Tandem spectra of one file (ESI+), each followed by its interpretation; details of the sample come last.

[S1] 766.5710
abundant, 50-100%	120.9661 / 164.0076 [C2H8NNaO4P+] / 723.5243
less abundant, 15-50%	83.0856 [C6H11+] / 95.0859 [C7H11+] / 102.1273 [C6H16N+] / 109.1015 [C8H13+] / 321.3144 [C22H41O+] / 441.2362 [C21H39NaO6P+] / 603.5677 [C38H76NaO3+ (loss of C4H6NO4P)] / 625.5342 / 723.3808 / 766.5692 [C42H82NNaO7P+ precursor]
Interpretation: Tentative composition C42H82NNaO7P+. Likely class: Glycerophospholipids. (p = 0.88). RT = 17.2 min Energy setting: 30.

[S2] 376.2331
abundant, 50-100%	88.1121 [C5H14N+]
less abundant, 15-50%	62.0166 / 101.1316 [C7H17+] / 365.3867
Interpretation: Tentative composition C18H34NO7+. This scan alone may not settle the call. (p = 0.83). RT = 17.2 min Energy setting: 30.

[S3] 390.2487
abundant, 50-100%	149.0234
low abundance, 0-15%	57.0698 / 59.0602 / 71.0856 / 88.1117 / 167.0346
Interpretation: By mass alone: 88.1117 C5H14N+, 71.0856 C5H11+, 59.0602 C2H7N2+, 57.0698 C4H9+. No formula scored well. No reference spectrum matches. RT = 17.2 min Energy setting: 30.

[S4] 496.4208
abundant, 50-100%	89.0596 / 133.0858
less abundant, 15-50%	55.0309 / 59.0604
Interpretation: Likely formula C26H54O7 ([M+NH4]+, ion C26H58NO7+). This scan alone may not settle the call. (p = 0.90). RT = 17.3 min Energy setting: 30.
Structure candidates for C26H54O7 [M+NH4]+, most likely first: 3,6,9,12,15,18-Hexaoxadotriacontan-1-ol, CCCCCCCCCCCCCCOCCOCCOCCOCCOCCOCCO: 0.34 | none of these: 0.66

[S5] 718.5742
abundant, 50-100%	327.2905 [C23H37N+•]
less abundant, 15-50%	78.0176 [CH4NO3+] / 86.9234 / 313.2750 [C22H35N+•] / 357.3890 / 577.5268
Interpretation: Tentatively the lipid PE O-35:1 (C40H80NO7P, [M+H]+). (p = 0.69). RT = 17.3 min Energy setting: 30.

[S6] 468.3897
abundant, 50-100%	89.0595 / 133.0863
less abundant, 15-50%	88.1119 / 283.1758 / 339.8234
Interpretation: Tentative composition C24H54NO7+. (p = 0.71). RT = 17.3 min Energy setting: 30.

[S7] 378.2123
abundant, 50-100%	85.0652 [C5H9O+] / 97.0650 [C6H9O+] / 99.0443 [C5H7O2+] / 108.8898 / 216.7961
Interpretation: Tentative composition C17H32NO8+. This scan alone may not settle the call. (p = 0.88). RT = 17.3 min Energy setting: 30.

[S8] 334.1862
abundant, 50-100%	97.0645 [C6H9O+] / 101.0597 [C5H9O2+] / 113.0593 [C6H9O2+] / 115.0495 / 115.0753 [C6H11O2+]
Interpretation: Tentative composition C15H28NO7+. (p = 0.79). RT = 17.3 min Energy setting: 30.

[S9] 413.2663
abundant, 50-100%	413.2661 [C24H38NaO4+ precursor]
less abundant, 15-50%	301.1414 [C16H22NaO4+ (loss of C8H16)]
low abundance, 0-15%	56.9024
Interpretation: Likely formula C24H38O4 ([M+Na]+, ion C24H38NaO4+). Likely class: Benzene and substituted derivatives. This scan alone may not settle the call. (p = 0.81). RT = 17.3 min Energy setting: 30.
Structure candidates for C24H38O4 [M+Na]+, most likely first: Dioctyl Phthalate, CCCCCCCCOC(=O)c1ccccc1C(=O)OCCCCCCCC: 0.29 | Diisooctyl phthalate, CC(C)CCCCCOC(=O)c1ccccc1C(=O)OCCCCCC(C)C: 0.06 | none of these: 0.65

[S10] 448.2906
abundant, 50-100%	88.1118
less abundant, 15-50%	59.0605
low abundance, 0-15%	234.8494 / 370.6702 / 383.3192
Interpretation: By mass alone: 88.1118 C5H14N+, 59.0605 C2H7N2+. No formula scored well. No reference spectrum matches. RT = 17.3 min Energy setting: 30.

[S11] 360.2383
abundant, 50-100%	88.1121 [C5H14N+]
less abundant, 15-50%	51.0429 / 55.8956 / 59.0605 / 313.8478
Interpretation: Tentative composition C18H34NO6+. This ion alone may not settle the call. (p = 0.79). RT = 17.3 min Energy setting: 30.

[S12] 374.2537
abundant, 50-100%	88.1119 [C5H14N+]
less abundant, 15-50%	59.0605 / 74.0965 [C4H12N+] / 109.1068 / 152.1600
Interpretation: Tentative composition C19H36NO6+. This scan alone may not settle the call. (p = 0.88) The spectrum may be mixed. RT = 17.3 min Energy setting: 30.

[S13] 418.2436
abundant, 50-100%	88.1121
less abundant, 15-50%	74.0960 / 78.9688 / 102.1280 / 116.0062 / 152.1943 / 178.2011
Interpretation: By mass alone: 102.1280 C6H16N+, 88.1121 C5H14N+, 74.0960 C4H12N+. No formula scored well. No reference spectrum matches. The spectrum may be mixed. RT = 17.3 min Energy setting: 30.

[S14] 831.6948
abundant, 50-100%	184.0732 [C5H15NO4P+]
Interpretation: Likely formula C47H95N2O7P ([M+H]+, ion C47H96N2O7P+). (p = 0.83). RT = 17.3 min Energy setting: 30.

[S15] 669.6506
abundant, 50-100%	111.0438 [C6H7O2+] / 129.0542 [C6H9O3+] / 250.2523 [C17H32N+]
less abundant, 15-50%	71.0857 [C5H11+] / 81.0337 [C5H5O+] / 81.0699 [C6H9+] / 83.0492 [C5H7O+] / 85.1011 [C6H13+] / 95.0853 [C7H11+] / 109.1012 [C8H13+] / 588.5693 [C39H74NO2+ (loss of C2H11NO2)]
low abundance, 0-15%	99.0444 [C5H7O2+] / 101.0496 / 586.2341 / 651.5602
Interpretation: Tentative composition C41H85N2O4+. This scan alone may not settle the call. (p = 0.71). RT = 17.3 min Energy setting: 30.

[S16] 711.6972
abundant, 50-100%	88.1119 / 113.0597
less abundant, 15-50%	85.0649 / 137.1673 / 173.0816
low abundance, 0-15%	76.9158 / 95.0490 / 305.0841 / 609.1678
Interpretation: By mass alone: 173.0816 C9H9N4+, 113.0597 C6H9O2+, 95.0490 C6H7O+, 88.1119 C5H14N+, 85.0649 C5H9O+. No formula scored well. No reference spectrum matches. RT = 17.3 min Energy setting: 30.

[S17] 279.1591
abundant, 50-100%	149.0233 [C8H5O3+ (loss of C8H18O)]
low abundance, 0-15%	57.0698 [C4H9+] / 98.9851 / 166.0237
Interpretation: Likely formula C16H22O4 ([M+H]+, ion C16H23O4+). Likely class: Benzene and substituted derivatives. (p = 0.80). RT = 17.3 min Energy setting: 30.
Structure candidates for C16H22O4 [M+H]+, most likely first: Dibutyl phthalate, CCCCOC(=O)c1ccccc1C(=O)OCCCC: 0.32 | Diisobutyl phthalate, CC(C)COC(=O)c1ccccc1C(=O)OCC(C)C: 0.18 | Octyl hydrogen phthalate, CCCCCCCCOC(=O)c1ccccc1C(=O)O: 0.04 | none of these: 0.46

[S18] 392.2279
abundant, 50-100%	149.0231 [C8H5O3+]
less abundant, 15-50%	71.0855 [C5H11+] / 150.0264
low abundance, 0-15%	57.0699 [C4H9+] / 72.0887 / 88.1120 [C5H14N+] / 99.0436 / 167.0345 [C8H7O4+] / 168.0370
Interpretation: Tentative composition C18H34NO8+. This ion alone may not settle the call. (p = 0.71) The spectrum may be mixed. RT = 17.3 min Energy setting: 30.

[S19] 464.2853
abundant, 50-100%	74.0964 [C4H12N+]
less abundant, 15-50%	59.0605 / 88.1121 [C5H14N+] / 152.1196 / 390.6864
Interpretation: Tentative composition C22H42NO9+. This ion alone may not settle the call. (p = 0.62) The spectrum may be mixed. RT = 17.3 min Energy setting: 30.

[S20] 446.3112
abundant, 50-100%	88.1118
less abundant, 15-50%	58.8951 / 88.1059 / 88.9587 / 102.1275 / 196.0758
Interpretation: Tentative formulas, best first: C23H44NO7+ 0.69. Assuming C23H44NO7+: fragments: 196.0758 C13H10NO+, 102.1275 C6H16N+, 88.1118 C5H14N+. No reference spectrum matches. The spectrum may be mixed. RT = 17.3 min Energy setting: 30.

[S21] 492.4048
abundant, 50-100%	102.1275 [C6H16N+]
less abundant, 15-50%	59.0602 / 88.1121 [C5H14N+]
low abundance, 0-15%	214.1557 / 328.0590
Interpretation: Tentative composition C30H54NO4+. This scan alone may not settle the call. (p = 0.76) The spectrum may be mixed. RT = 17.3 min Energy setting: 30.

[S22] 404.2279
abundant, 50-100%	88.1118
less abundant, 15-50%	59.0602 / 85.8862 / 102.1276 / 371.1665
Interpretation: By mass alone: 102.1276 C6H16N+, 88.1118 C5H14N+, 59.0602 C2H7N2+. No formula scored well. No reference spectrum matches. The spectrum may be mixed. RT = 17.3 min Energy setting: 30.

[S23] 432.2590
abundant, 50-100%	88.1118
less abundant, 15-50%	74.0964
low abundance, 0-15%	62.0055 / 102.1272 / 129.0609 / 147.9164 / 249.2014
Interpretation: By mass alone: 102.1272 C6H16N+, 88.1118 C5H14N+, 74.0964 C4H12N+. No formula scored well. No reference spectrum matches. The spectrum may be mixed. RT = 17.3 min Energy setting: 30.

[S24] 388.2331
abundant, 50-100%	88.1119 [C5H14N+]
less abundant, 15-50%	59.0605
low abundance, 0-15%	93.9100 / 162.1379 / 191.8701
Interpretation: Tentative composition C19H34NO7+. This ion alone may not settle the call. (p = 0.66) The spectrum may be mixed. RT = 17.3 min Energy setting: 30.

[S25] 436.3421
abundant, 50-100%	149.0232 [C8H5O3+]
less abundant, 15-50%	167.0340 [C8H7O4+]
low abundance, 0-15%	53.9520 / 71.0855 [C5H11+] / 238.9846 / 262.0835 / 308.3122 / 312.3413
Interpretation: Likely formula C26H42O4 ([M+NH4]+, ion C26H46NO4+). Likely class: Benzene and substituted derivatives. (p = 0.92). RT = 17.3 min Energy setting: 30.
Structure candidates for C26H42O4 [M+NH4]+, most likely first: Dinonyl phthalate, CCCCCCCCCOC(=O)c1ccccc1C(=O)OCCCCCCCCC: 0.11 | Octyl decyl phthalate, CCCCCCCCCCOC(=O)c1ccccc1C(=O)OCCCCCCCC: 0.05 | 1-O-heptyl 2-O-undecyl benzene-1,2-dicarboxylate, CCCCCCCCCCCOC(=O)c1ccccc1C(=O)OCCCCCCC: 0.04 | bis(2-ethylheptyl) benzene-1,2-dicarboxylate, CCCCCC(CC)COC(=O)c1ccccc1C(=O)OCC(CC)CCCCC: 0.03 | none of these: 0.77

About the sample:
Instrument: Thermo Orbitrap ID-X Tribrid
This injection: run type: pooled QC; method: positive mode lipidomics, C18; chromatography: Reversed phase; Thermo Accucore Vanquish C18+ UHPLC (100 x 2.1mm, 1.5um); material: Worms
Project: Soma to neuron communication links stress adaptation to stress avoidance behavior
